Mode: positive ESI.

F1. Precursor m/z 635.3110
strong (>30%): 132.0748 228.1316 229.0915 243.1065 276.1319 [C14H18N3O3+] 277.1164 325.1474 342.1748 357.1480 359.2008 391.1589 [C18H23N4O6+] 408.1852 470.2336 633.3298
Likely formula C28H42N8O9 ([M+H]+, ion C28H43N8O9+). Class: Carboxylic acids and derivatives. A better scan would help confirm this. Estimated probability 0.87. Retention 2.6 min.
Candidates for C28H42N8O9 [M+H]+, with the chance of each: CCC(C)C(N)C(=O)NC(CC(N)=O)C(=O)NC(CC(N)=O)C(=O)NC(CCC(N)=O)C(=O)NC(Cc1ccccc1)C(=O)O (in silico): 0.14 | something else: 0.86

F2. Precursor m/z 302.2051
strong (>30%): 120.0794 121.0827
medium (5-30%): 70.0651 [C4H8N+] 103.0530 [C8H7+ (C6H21N3O4 lost)] 104.0565 112.0856 [C5H10N3+ (C9H18O4 lost)] 157.1066 287.1490 288.1513
weak (<5%): 84.0440 [C4H6NO+] 115.0850 166.0851 185.1019 228.1006
Tentative composition C14H28N3O4+. A better scan would help confirm this. Estimated probability 0.58. Retention 2.7 min.
Candidates for C14H27N3O4 [M+H]+, with the chance of each: Ala-Leu-Val, CC(C)CC(NC(=O)C(C)N)C(=O)NC(C(=O)O)C(C)C: 0.07 | Ala-Ile-Val, CCC(C)C(NC(=O)C(C)N)C(=O)NC(C(=O)O)C(C)C: 0.06 | something else: 0.87

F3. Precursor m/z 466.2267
strong (>30%): 143.1162 [C7H15N2O+] 171.1112 [C8H15N2O2+] 216.0634 [C12H10NO3+] 262.0688 [C13H12NO5+]
medium (5-30%): 86.0958 [C5H12N+] 87.0545 [C3H7N2O+] 136.0742 [C8H10NO+] 144.1192 165.0529 [C9H9O3+] 182.0796 [C9H12NO3+] 237.0851 [C11H13N2O4+] 250.1169 [C12H16N3O3+] 279.0948 [C13H15N2O5+ (C8H17N3O2 lost)] 296.1220 [C13H18N3O5+ (C8H14N2O2 lost)]
Likely formula C21H31N5O7 ([M+H]+, ion C21H32N5O7+). Class: Polypeptides. A better scan would help confirm this. Estimated probability 0.84. Retention 2.7 min.
Candidates for C21H31N5O7 [M+H]+, with the chance of each: CC(C)CC(NC(=O)CN)C(=O)NC(CC(N)=O)C(=O)NC(Cc1ccc(O)cc1)C(=O)O (in silico): 0.14 | CCC(C)C(NC(=O)CN)C(=O)NC(CC(N)=O)C(=O)NC(Cc1ccc(O)cc1)C(=O)O (in silico): 0.03 | something else: 0.83

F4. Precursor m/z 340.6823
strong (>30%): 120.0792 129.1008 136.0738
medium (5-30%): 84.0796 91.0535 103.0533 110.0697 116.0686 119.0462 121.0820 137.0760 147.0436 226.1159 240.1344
By mass alone: 116.0686 C5H10NO2+, 84.0796 C5H10N+. Often a marker: 84.0796 (lysine or pipecolate immonium); isomers are possible. Retention 2.7 min.

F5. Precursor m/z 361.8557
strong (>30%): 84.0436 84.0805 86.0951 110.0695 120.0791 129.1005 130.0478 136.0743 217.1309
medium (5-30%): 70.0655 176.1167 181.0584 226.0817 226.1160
By mass alone: 86.0951 C5H12N+, 84.0805 C5H10N+, 70.0655 C4H8N+. Often a marker: 86.0951 (leucine or isoleucine immonium), 84.0805 (lysine or pipecolate immonium), 70.0655 (proline immonium); isomers are possible. Retention 2.7 min.

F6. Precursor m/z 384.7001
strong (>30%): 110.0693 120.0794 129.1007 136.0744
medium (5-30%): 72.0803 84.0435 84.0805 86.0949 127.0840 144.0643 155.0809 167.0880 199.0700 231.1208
By mass alone: 86.0949 C5H12N+, 84.0805 C5H10N+, 72.0803 C4H10N+. Often a marker: 86.0949 (leucine or isoleucine immonium), 84.0805 (lysine or pipecolate immonium); isomers are possible. Retention 2.7 min.

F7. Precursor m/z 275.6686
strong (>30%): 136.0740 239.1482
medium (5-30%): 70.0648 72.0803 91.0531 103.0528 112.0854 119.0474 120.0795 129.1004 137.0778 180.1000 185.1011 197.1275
By mass alone: 72.0803 C4H10N+, 70.0648 C4H8N+. Retention 2.7 min.

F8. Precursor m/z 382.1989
strong (>30%): 84.0802 [C5H10N+] 86.0957 [C5H12N+] 110.0702 [C5H8N3+] 127.0851 [C6H11N2O+] 129.1003 136.0742 [C8H10NO+] 155.0805 [C7H11N2O2+]
medium (5-30%): 72.0807 [C4H10N+] 120.0795 137.0760 144.0645 [C6H10NO3+] 199.0706 [C8H11N2O4+ (C10H17NO2 lost)] 223.1038 231.1201
Likely formula C18H27N3O6 ([M+H]+, ion C18H28N3O6+). A better scan would help confirm this. Estimated probability 0.74. Retention 2.7 min.

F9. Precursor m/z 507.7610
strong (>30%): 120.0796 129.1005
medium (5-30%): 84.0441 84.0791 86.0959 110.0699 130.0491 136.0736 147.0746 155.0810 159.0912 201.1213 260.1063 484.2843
By mass alone: 147.0746 C5H11N2O3+, 130.0491 C5H8NO3+, 86.0959 C5H12N+, 84.0791 C5H10N+, 84.0441 C4H6NO+. Often a marker: 86.0959 (leucine or isoleucine immonium), 84.0791 (lysine or pipecolate immonium), 84.0441 (glutamate or glutamine fragment); isomers are possible. Retention 2.7 min.

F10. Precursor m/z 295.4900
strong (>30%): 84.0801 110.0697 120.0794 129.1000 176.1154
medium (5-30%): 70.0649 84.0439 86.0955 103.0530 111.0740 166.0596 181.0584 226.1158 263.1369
By mass alone: 86.0955 C5H12N+, 84.0801 C5H10N+, 84.0439 C4H6NO+, 70.0649 C4H8N+. Often a marker: 84.0801 (lysine or pipecolate immonium); isomers are possible. Retention 2.7 min.

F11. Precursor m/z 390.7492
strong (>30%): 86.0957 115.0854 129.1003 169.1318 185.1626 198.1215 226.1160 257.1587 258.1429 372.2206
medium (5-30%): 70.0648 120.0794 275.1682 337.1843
By mass alone: 115.0854 C5H11N2O+, 86.0957 C5H12N+, 70.0648 C4H8N+. Often a marker: 86.0957 (leucine or isoleucine immonium), 70.0648 (proline immonium); isomers are possible. Retention 2.8 min.

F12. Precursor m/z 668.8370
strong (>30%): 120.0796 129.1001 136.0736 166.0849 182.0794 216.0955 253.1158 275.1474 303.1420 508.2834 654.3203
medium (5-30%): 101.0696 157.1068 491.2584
By mass alone: 101.0696 C4H9N2O+. Retention 2.8 min.

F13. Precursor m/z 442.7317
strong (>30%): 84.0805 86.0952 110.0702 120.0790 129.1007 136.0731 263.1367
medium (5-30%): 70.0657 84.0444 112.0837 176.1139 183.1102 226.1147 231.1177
By mass alone: 86.0952 C5H12N+, 84.0805 C5H10N+, 84.0444 C4H6NO+, 70.0657 C4H8N+. Often a marker: 86.0952 (leucine or isoleucine immonium), 84.0805 (lysine or pipecolate immonium), 84.0444 (glutamate or glutamine fragment); isomers are possible. Retention 2.8 min.

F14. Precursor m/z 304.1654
strong (>30%): 84.0800 [C5H10N+] 104.0518 110.0693 [C5H8N3+ (C11H14O3 lost)] 120.0796 124.1104 [C8H14N+ (C8H8N2O3 lost)] 129.1004 159.0895 [C10H11N2+ (C6H11NO3 lost)] 169.1315 [C9H17N2O+ (C7H5NO2 lost)]
medium (5-30%): 70.0641 [C4H8N+] 86.0959 [C5H12N+] 132.0790 [C9H10N+ (C7H12N2O3 lost)] 136.0741 [C8H10NO+ (C8H12N2O2 lost)] 172.1132 240.1700
Tentative composition C16H22N3O3+. This ion alone may not settle the call. Estimated probability 0.66. Retention 2.8 min.

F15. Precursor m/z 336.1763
strong (>30%): 110.0695 129.1007 136.0735 [C8H10NO+] 154.1215 [C9H16NO+ (C9H10O4 lost)] 292.1736
medium (5-30%): 70.0648 [C4H8N+] 112.0869 120.0786 157.1057 165.0523 [C9H9O3+ (C9H17NO2 lost)] 172.1311 [C9H18NO2+ (C9H8O3 lost)] 231.1207 [C11H19O5+ (C7H7N lost)] 275.1466 320.1704
Tentative composition C18H26NO5+. A better scan would help confirm this. Estimated probability 0.68. Retention 2.8 min.

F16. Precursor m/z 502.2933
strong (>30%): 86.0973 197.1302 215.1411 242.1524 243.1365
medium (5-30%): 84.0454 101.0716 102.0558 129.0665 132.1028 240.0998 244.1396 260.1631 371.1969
By mass alone: 102.0558 C4H8NO2+, 101.0716 C4H9N2O+, 86.0973 C5H12N+, 84.0454 C4H6NO+. Often a marker: 86.0973 (leucine or isoleucine immonium), 84.0454 (glutamate or glutamine fragment); isomers are possible. Retention 2.8 min.

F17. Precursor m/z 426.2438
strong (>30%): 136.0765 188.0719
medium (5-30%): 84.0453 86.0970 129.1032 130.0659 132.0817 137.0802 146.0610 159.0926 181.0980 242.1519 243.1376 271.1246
By mass alone: 86.0970 C5H12N+, 84.0453 C4H6NO+. Retention 2.8 min.

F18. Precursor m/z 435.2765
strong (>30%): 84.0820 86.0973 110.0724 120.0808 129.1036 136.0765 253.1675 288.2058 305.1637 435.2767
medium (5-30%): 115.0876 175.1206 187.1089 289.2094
By mass alone: 86.0973 C5H12N+. Often a marker: 86.0973 (leucine or isoleucine immonium); isomers are possible. Retention 2.8 min.

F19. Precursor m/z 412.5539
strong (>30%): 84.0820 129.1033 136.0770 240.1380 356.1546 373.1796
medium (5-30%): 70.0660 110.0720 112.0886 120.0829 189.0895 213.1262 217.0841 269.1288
By mass alone: 70.0660 C4H8N+. Often a marker: 70.0660 (proline immonium); isomers are possible. Retention 2.9 min.

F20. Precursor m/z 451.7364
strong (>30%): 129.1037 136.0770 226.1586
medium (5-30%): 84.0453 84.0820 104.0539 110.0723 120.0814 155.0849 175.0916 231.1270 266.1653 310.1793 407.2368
By mass alone: 155.0849 C12H11+, 84.0453 C4H6NO+. Retention 2.9 min.

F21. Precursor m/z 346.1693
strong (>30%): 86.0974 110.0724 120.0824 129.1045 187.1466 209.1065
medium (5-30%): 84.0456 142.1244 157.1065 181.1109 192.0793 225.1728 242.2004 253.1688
By mass alone: 86.0974 C5H12N+. Often a marker: 86.0974 (leucine or isoleucine immonium); isomers are possible. Retention 2.9 min.

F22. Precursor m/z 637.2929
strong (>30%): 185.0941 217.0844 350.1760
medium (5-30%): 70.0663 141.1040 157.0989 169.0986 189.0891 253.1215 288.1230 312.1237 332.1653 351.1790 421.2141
Formula candidates: C38H41N2O7+, score 0.16; C31H45N2O12+, score 0.16. Retention 3.0 min.

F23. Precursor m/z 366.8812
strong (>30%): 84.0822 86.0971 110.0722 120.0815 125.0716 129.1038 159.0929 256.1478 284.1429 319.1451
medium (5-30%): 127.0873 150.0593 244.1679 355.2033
By mass alone: 127.0873 C6H11N2O+, 125.0716 C6H9N2O+, 86.0971 C5H12N+. Often a marker: 86.0971 (leucine or isoleucine immonium); isomers are possible. Retention 3.0 min.

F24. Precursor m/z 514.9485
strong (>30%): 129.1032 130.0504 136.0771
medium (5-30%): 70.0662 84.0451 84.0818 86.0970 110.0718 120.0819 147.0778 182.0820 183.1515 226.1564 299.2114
By mass alone: 86.0970 C5H12N+, 84.0818 C5H10N+, 84.0451 C4H6NO+, 70.0662 C4H8N+. Often a marker: 84.0818 (lysine or pipecolate immonium), 70.0662 (proline immonium); isomers are possible. Retention 3.0 min.

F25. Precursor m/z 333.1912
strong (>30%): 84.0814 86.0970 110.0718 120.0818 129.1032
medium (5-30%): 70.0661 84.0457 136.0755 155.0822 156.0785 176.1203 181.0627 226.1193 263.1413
By mass alone: 86.0970 C5H12N+, 84.0814 C5H10N+, 70.0661 C4H8N+. Often a marker: 86.0970 (leucine or isoleucine immonium), 84.0814 (lysine or pipecolate immonium), 70.0661 (proline immonium); isomers are possible. Retention 3.0 min.

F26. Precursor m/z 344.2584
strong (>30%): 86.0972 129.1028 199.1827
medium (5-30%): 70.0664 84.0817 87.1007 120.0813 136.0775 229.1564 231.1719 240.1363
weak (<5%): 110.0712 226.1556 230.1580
By mass alone: 86.0972 C5H12N+, 84.0817 C5H10N+. Often a marker: 86.0972 (leucine or isoleucine immonium); isomers are possible. Retention 3.0 min.

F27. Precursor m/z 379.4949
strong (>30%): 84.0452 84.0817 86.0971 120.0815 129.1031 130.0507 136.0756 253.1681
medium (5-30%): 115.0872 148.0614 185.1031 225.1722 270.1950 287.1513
By mass alone: 115.0872 C5H11N2O+, 86.0971 C5H12N+, 84.0817 C5H10N+, 84.0452 C4H6NO+. Often a marker: 86.0971 (leucine or isoleucine immonium), 84.0817 (lysine or pipecolate immonium), 84.0452 (glutamate or glutamine fragment); isomers are possible. Retention 3.0 min.

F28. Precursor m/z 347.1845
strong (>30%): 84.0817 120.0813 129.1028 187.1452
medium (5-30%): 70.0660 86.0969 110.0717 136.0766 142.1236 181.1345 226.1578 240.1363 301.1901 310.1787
By mass alone: 86.0969 C5H12N+, 84.0817 C5H10N+, 70.0660 C4H8N+. Often a marker: 84.0817 (lysine or pipecolate immonium), 70.0660 (proline immonium); isomers are possible. Retention 3.1 min.

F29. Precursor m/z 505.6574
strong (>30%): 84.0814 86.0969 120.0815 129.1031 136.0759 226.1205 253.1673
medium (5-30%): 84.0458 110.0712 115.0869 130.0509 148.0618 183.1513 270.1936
By mass alone: 115.0869 C5H11N2O+, 86.0969 C5H12N+, 84.0814 C5H10N+. Often a marker: 86.0969 (leucine or isoleucine immonium), 84.0814 (lysine or pipecolate immonium); isomers are possible. Retention 3.1 min.

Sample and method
Organism or sample type: Mus musculus
MS platform: impact
Study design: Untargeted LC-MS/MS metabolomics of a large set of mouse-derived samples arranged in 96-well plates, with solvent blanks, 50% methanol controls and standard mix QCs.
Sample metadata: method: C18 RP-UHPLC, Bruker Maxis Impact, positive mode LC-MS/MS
